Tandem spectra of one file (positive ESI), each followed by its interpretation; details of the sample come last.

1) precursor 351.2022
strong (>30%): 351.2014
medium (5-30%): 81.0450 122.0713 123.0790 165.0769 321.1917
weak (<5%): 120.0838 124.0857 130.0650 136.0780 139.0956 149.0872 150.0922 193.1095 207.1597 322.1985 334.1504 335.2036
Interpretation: Neutral losses: CH2O to 321.1917. Fragments with one fitting formula: 81.0450 C4H5N2+. Tentative formulas, best first: C17H27N4O4+ (74% of fragment height). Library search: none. tR 312 s.

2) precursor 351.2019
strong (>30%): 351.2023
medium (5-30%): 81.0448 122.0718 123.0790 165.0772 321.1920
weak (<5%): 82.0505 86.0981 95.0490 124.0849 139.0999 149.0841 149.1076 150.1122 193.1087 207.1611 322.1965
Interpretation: Neutral losses: CH2O to 321.1920. Fragments with one fitting formula: 149.1076 C9H13N2+, 81.0448 C4H5N2+. Tentative formulas, best first: C17H27N4O4+ (86% of fragment height). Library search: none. tR 313 s.

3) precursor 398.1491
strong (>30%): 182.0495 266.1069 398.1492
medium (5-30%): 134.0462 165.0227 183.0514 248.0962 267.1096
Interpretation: Tentatively 2-Methylthioribosyl-trans-zeatin, CSc1nc(NCC=C(C)CO)c2ncn(C3OC(CO)C(O)C3O)c2n1 (C16H23N5O5S, [M+H]+). tR 315 s.
Fragment ions: 398.1492 = C16H24N5O5S+ (precursor) | 266.1069 = C11H16N5OS+ (C5H8O4 lost) | 182.0495 = C6H8N5S+ | 165.0227 = C6H5N4S+ | 134.0462 = C5H4N5+
Possible structures for C16H23N5O5S [M+H]+ (probability): 2-Methylthioribosyl-trans-zeatin, CSc1nc(NCC=C(C)CO)c2ncn(C3OC(CO)C(O)C3O)c2n1, p=69% | something else, p=31%

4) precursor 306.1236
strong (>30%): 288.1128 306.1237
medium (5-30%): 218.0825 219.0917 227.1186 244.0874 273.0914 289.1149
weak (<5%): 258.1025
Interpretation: C18H16N3O2+; most likely C18H15N3O2 as [M+H]+. No structure assigned. tR 315 s.
Fragment ions: 306.1237 = C18H16N3O2+ (precursor) | 288.1128 = C18H14N3O+ (H2O lost) | 258.1025 = C17H12N3+ (CH4O2 lost) | 244.0874 = C16H10N3+ (C2H6O2 lost) | 219.0917 = C15H11N2+ (C3H5NO2 lost)

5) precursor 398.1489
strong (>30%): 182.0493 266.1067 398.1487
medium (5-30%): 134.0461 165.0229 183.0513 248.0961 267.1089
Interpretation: Tentatively 2-Methylthioribosyl-trans-zeatin, CSc1nc(NCC=C(C)CO)c2ncn(C3OC(CO)C(O)C3O)c2n1 (C16H23N5O5S, [M+H]+). tR 316 s.
Fragment ions: 398.1487 = C16H24N5O5S+ (precursor) | 266.1067 = C11H16N5OS+ (C5H8O4 lost) | 182.0493 = C6H8N5S+ | 165.0229 = C6H5N4S+ | 134.0461 = C5H4N5+
Possible structures for C16H23N5O5S [M+H]+ (probability): 2-Methylthioribosyl-trans-zeatin, CSc1nc(NCC=C(C)CO)c2ncn(C3OC(CO)C(O)C3O)c2n1, p=69% | something else, p=31%

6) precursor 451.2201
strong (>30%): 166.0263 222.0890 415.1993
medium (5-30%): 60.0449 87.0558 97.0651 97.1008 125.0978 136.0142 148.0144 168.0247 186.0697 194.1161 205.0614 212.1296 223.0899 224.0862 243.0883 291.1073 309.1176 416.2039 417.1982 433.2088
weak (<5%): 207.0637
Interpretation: Neutral losses: 2 H2O to 415.1993. Fragments with one fitting formula: 97.1008 C7H13+, 97.0651 C6H9O+, 87.0558 C3H7N2O+, 60.0449 C2H6NO+. No confident formula. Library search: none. tR 318 s.

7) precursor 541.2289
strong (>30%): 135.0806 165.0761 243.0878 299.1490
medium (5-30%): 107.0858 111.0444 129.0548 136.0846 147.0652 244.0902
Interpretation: Fragments with one fitting formula: 135.0806 C9H11O+, 129.0548 C6H9O3+, 111.0444 C6H7O2+, 107.0858 C8H11+. No confident formula. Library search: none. tR 319 s.

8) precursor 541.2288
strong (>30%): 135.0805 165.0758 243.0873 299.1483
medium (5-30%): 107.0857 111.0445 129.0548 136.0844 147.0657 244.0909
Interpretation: Fragments with one fitting formula: 135.0805 C9H11O+, 129.0548 C6H9O3+, 111.0445 C6H7O2+, 107.0857 C8H11+. No confident formula. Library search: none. tR 320 s.

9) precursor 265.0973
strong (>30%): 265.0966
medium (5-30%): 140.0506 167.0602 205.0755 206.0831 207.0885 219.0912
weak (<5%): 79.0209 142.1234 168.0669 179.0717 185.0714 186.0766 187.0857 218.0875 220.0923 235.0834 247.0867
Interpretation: [M+H]+ of C16H12N2O2, probably Perlolyrine, OCc1ccc(-c2nccc3c2[nH]c2ccccc23)o1. tR 322 s.
Fragment ions: 265.0966 = C16H13N2O2+ (precursor) | 247.0867 = C16H11N2O+ (H2O lost) | 219.0912 = C15H11N2+ (CH2O2 lost) | 206.0831 = C14H10N2+• | 205.0755 = C14H9N2+ (C2H4O2 lost) | 185.0714 = C11H9N2O+ (C5H4O lost) | 167.0602 = C11H7N2+ from *c1nccc2c1[nH]c1ccccc12
Possible structures for C16H12N2O2 [M+H]+ (probability): Perlolyrine, OCc1ccc(-c2nccc3c2[nH]c2ccccc23)o1, p=76% | [2-(9H-pyrido[3,4-b]indol-1-yl)furan-3-yl]methanol, OCc1ccoc1-c1nccc2c1[nH]c1ccccc12, p=3% | something else, p=21%

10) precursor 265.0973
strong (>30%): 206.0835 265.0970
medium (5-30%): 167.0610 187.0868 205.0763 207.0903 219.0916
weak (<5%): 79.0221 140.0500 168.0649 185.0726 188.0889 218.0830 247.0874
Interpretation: [M+H]+ of C16H12N2O2, probably Perlolyrine, OCc1ccc(-c2nccc3c2[nH]c2ccccc23)o1. tR 322 s.
Fragment ions: 265.0970 = C16H13N2O2+ (precursor) | 247.0874 = C16H11N2O+ (H2O lost) | 219.0916 = C15H11N2+ (CH2O2 lost) | 206.0835 = C14H10N2+• | 205.0763 = C14H9N2+ (C2H4O2 lost) | 167.0610 = C11H7N2+ from *c1nccc2c1[nH]c1ccccc12 | 140.0500 = C10H6N+ (C6H7NO2 lost)
Possible structures for C16H12N2O2 [M+H]+ (probability): Perlolyrine, OCc1ccc(-c2nccc3c2[nH]c2ccccc23)o1, p=75% | [2-(9H-pyrido[3,4-b]indol-1-yl)furan-3-yl]methanol, OCc1ccoc1-c1nccc2c1[nH]c1ccccc12, p=3% | something else, p=22%

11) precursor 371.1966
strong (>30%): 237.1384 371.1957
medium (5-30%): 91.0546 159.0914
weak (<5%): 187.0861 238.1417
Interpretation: C21H27N2O4+; most likely C21H26N2O4 as [M+H]+. No structure assigned. Class: Benzene and substituted derivatives. This scan alone may not settle the call. tR 323 s.
Fragment ions: 371.1957 = C21H27N2O4+ (precursor) | 237.1384 = C16H17N2+ (C5H10O4 lost) | 187.0861 = C11H11N2O+ (C10H16O3 lost) | 159.0914 = C10H11N2+ | 91.0546 = C7H7+
Possible structures for C21H26N2O4 [M+H]+ (probability): CCN(CC)CCOC(=O)c1ccc(NC(=O)C(O)c2ccccc2)cc1 (in silico), p=15% | something else, p=85%

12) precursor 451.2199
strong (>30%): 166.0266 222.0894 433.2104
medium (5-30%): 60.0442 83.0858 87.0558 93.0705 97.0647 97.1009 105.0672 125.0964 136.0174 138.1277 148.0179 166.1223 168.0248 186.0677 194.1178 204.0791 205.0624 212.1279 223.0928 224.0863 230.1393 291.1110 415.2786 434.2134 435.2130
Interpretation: Neutral losses: H2O to 433.2104. Fragments with one fitting formula: 138.1277 C9H16N+, 125.0964 C8H13O+, 97.1009 C7H13+, 93.0705 C7H9+, 87.0558 C3H7N2O+, 83.0858 C6H11+, 60.0442 C2H6NO+. No confident formula. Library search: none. tR 323 s.

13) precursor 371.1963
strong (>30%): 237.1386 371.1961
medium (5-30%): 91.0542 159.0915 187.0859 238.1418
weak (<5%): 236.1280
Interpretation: C21H27N2O4+; most likely C21H26N2O4 as [M+H]+. No structure assigned. Class: Benzene and substituted derivatives. This scan alone may not settle the call. tR 324 s.
Fragment ions: 371.1961 = C21H27N2O4+ (precursor) | 237.1386 = C16H17N2+ (C5H10O4 lost) | 236.1280 = C13H18NO3+ (C8H9NO lost) | 187.0859 = C11H11N2O+ (C10H16O3 lost) | 159.0915 = C10H11N2+ | 91.0542 = C7H7+
Possible structures for C21H26N2O4 [M+H]+ (probability): CCN(CC)CCOC(=O)c1ccc(NC(=O)C(O)c2ccccc2)cc1 (in silico), p=15% | something else, p=85%

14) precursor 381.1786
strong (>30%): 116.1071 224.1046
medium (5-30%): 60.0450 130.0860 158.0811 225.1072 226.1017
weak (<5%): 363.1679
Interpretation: Fragments with one fitting formula: 116.1071 C6H14NO+, 60.0450 C2H6NO+. No confident formula. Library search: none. tR 324 s.

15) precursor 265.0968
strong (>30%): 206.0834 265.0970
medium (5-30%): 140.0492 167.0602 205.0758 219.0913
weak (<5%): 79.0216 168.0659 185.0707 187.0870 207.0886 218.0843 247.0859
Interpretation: [M+H]+ of C16H12N2O2, probably Perlolyrine, OCc1ccc(-c2nccc3c2[nH]c2ccccc23)o1. tR 326 s.
Fragment ions: 265.0970 = C16H13N2O2+ (precursor) | 247.0859 = C16H11N2O+ (H2O lost) | 219.0913 = C15H11N2+ (CH2O2 lost) | 206.0834 = C14H10N2+• | 205.0758 = C14H9N2+ (C2H4O2 lost) | 185.0707 = C11H9N2O+ (C5H4O lost) | 167.0602 = C11H7N2+ from *c1nccc2c1[nH]c1ccccc12 | 140.0492 = C10H6N+ (C6H7NO2 lost)
Possible structures for C16H12N2O2 [M+H]+ (probability): Perlolyrine, OCc1ccc(-c2nccc3c2[nH]c2ccccc23)o1, p=77% | [2-(9H-pyrido[3,4-b]indol-1-yl)furan-3-yl]methanol, OCc1ccoc1-c1nccc2c1[nH]c1ccccc12, p=3% | something else, p=20%

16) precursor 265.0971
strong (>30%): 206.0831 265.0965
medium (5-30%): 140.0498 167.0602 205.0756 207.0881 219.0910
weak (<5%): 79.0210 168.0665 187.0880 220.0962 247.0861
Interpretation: [M+H]+ of C16H12N2O2, probably Perlolyrine, OCc1ccc(-c2nccc3c2[nH]c2ccccc23)o1. tR 327 s.
Fragment ions: 265.0965 = C16H13N2O2+ (precursor) | 247.0861 = C16H11N2O+ (H2O lost) | 219.0910 = C15H11N2+ (CH2O2 lost) | 206.0831 = C14H10N2+• | 205.0756 = C14H9N2+ (C2H4O2 lost) | 167.0602 = C11H7N2+ from *c1nccc2c1[nH]c1ccccc12 | 140.0498 = C10H6N+ (C6H7NO2 lost)
Possible structures for C16H12N2O2 [M+H]+ (probability): Perlolyrine, OCc1ccc(-c2nccc3c2[nH]c2ccccc23)o1, p=77% | [2-(9H-pyrido[3,4-b]indol-1-yl)furan-3-yl]methanol, OCc1ccoc1-c1nccc2c1[nH]c1ccccc12, p=3% | something else, p=20%

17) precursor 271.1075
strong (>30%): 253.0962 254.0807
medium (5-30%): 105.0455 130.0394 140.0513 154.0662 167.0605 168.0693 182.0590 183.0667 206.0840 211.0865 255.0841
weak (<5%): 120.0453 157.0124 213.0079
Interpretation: C15H15N2O3+; most likely C15H14N2O3 as [M+H]+. No structure assigned. tR 327 s.
Fragment ions: 254.0807 = C15H12NO3+ (NH3 lost) | 253.0962 = C15H13N2O2+ (H2O lost) | 211.0865 = C13H11N2O+ (C2H4O2 lost) | 182.0590 = C12H8NO+ (C3H7NO2 lost) | 167.0605 = C11H7N2+ (C4H8O3 lost) | 120.0453 = C7H6NO+ (C8H9NO2 lost) | 105.0455 = C6H5N2+ (C9H10O3 lost)
Possible structures for C15H14N2O3 [M+H]+ (probability): COc1cc(C2NC(=O)c3ccccc3N2)ccc1O, p=13% | COc1cccc(C2NC(=O)c3ccccc3N2)c1O, p=5% | something else, p=82%

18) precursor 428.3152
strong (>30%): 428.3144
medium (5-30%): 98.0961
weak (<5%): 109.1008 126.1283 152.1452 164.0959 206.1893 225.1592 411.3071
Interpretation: C27H42NO3+; most likely C27H41NO3 as [M+H]+. No structure assigned. tR 329 s.
Fragment ions: 428.3144 = C27H42NO3+ (precursor) | 206.1893 = C14H24N+ | 126.1283 = C8H16N+ | 109.1008 = C8H13+ | 98.0961 = C6H12N+
Possible structures for C27H41NO3 [M+H]+ (probability): Peimisine, CC1=C2CC3C(CC(=O)C4CC(O)CCC43C)C2CCC12OC1CC(C)CNC1C2C, p=12% | CC1CCC2C(C)C3CCC4(O)C(CC5C4CC(=O)C4CC(=O)CCC45C)C3CN2C1, p=5% | something else, p=83%

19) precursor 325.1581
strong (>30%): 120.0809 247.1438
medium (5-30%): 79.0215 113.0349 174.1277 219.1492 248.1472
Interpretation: Tentative formulas, best first: C16H25N2O3S+ (94% of fragment height). If right, neutral C16H24N2O3S, [M+H]+. If C16H25N2O3S+: peaks explained: 247.1438 C14H19N2O2+, 219.1492 C13H19N2O+, 174.1277 C12H16N+, 120.0809 C8H10N+, 113.0349 C4H5N2O2+, 79.0215 C2H7OS+. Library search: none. tR 330 s.

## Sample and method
Sample origin: Streptomyces sp. BRA-346
Instrument: ESI-qQTOF Impact II
Study design: Streptomyces sp. BRA-346 was cultured in A1 medium with or without chemical elicitors to induce epoxyketone peptide production. Crude ethyl acetate extracts and 50% methanol C8 fractions were compared by UPLC-MS/MS and molecular networking.
Treatment: sodium butyrate
Medium: A1 medium
Dose: 50 uM
Project: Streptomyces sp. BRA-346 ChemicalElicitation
